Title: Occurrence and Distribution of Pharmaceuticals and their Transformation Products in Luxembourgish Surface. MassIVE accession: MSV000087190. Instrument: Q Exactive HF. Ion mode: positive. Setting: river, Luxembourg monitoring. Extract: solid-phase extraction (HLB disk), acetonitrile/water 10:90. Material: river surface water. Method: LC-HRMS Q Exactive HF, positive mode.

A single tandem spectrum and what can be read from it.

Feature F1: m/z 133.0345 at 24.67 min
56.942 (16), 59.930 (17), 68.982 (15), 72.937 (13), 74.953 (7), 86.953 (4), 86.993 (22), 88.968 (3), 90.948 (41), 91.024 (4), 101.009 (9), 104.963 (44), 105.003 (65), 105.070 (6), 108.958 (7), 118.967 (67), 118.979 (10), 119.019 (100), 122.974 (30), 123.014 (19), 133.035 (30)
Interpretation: Probably not a sample metabolite as such: magnesium adduct ion, MgC3H9O4+.
